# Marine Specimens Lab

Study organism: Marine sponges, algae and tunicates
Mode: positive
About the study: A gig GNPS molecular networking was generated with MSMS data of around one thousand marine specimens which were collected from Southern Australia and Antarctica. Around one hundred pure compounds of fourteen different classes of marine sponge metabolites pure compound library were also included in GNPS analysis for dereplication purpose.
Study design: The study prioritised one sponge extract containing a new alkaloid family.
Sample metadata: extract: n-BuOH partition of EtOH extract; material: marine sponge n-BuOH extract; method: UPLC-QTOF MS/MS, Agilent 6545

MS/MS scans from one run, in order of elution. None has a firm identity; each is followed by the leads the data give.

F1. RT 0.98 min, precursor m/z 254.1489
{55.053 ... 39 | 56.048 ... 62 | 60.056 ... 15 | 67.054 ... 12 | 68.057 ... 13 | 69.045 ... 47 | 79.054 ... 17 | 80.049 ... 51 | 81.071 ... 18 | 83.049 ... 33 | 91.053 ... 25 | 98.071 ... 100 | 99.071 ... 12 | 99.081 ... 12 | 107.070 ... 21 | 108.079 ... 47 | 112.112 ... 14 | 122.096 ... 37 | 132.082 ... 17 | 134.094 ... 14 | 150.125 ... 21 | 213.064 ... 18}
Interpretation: Fragments with one fitting formula: 122.096 C8H12N+, 112.112 C7H14N+, 107.070 C4H11O3+, 81.071 C6H9+, 69.045 C3H5N2+, 56.048 C3H6N+, 55.053 C4H7+. Tentative formulas, best first: C12H20N3O3+ (score 0.43, explains 86%).

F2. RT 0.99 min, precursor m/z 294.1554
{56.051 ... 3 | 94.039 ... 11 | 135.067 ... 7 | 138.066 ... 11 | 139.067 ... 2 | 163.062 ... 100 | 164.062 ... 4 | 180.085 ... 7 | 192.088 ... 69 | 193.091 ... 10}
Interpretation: Not annotated.

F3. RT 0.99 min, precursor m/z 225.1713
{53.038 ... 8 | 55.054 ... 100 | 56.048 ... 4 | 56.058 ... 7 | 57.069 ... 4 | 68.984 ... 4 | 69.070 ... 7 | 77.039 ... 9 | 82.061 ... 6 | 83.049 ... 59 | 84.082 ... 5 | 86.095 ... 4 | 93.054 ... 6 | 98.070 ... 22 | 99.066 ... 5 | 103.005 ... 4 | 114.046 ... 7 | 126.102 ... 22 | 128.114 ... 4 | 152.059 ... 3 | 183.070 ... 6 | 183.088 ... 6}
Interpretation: Fragments with one fitting formula: 84.082 C5H10N+. Tentative formulas, best first: C11H21N4O+ (score 0.13, explains 75%).

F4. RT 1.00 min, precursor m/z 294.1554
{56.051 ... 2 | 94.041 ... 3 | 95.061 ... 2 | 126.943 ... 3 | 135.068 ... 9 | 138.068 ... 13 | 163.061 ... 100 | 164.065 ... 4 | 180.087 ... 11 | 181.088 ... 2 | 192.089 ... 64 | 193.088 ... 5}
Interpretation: Not annotated.

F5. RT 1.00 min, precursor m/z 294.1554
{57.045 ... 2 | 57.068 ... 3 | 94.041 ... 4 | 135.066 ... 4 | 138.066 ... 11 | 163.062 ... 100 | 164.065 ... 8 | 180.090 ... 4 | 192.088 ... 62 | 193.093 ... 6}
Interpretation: No annotation.

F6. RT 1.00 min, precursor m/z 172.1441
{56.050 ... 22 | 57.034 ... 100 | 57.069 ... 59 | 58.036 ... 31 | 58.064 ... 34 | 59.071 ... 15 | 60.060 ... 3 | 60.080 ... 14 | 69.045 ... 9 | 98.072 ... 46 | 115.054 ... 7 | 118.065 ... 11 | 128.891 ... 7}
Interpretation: Ion C8H18N3O+, likely [M+H]+ of C8H17N3O; structure open. Confidence 0.75.
Peak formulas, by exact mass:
56.050 = C3H6N+
57.034 = C3H5O+
57.069 = C4H9+
58.064 = C3H8N+
60.080 = C3H10N+
69.045 = C3H5N2+
98.072 = C4H8N3+

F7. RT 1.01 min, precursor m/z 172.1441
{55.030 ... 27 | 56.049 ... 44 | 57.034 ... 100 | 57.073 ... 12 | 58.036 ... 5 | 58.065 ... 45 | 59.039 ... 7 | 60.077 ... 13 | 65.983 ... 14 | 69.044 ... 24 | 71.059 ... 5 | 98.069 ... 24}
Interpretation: Ion C8H18N3O+, likely [M+H]+ of C8H17N3O; structure open. Confidence 0.77.
Peak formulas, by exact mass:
55.030 = C2H3N2+
56.049 = C3H6N+
57.034 = C3H5O+
58.065 = C3H8N+
69.044 = C3H5N2+
71.059 = C3H7N2+

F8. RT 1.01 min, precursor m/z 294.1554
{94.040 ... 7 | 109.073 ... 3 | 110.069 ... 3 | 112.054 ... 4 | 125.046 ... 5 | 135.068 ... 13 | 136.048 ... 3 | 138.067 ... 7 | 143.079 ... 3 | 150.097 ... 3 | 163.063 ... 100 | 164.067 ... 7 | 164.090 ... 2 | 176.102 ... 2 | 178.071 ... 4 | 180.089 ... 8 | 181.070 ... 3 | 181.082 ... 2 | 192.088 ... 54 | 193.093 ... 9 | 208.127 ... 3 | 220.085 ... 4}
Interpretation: No confident match or formula.
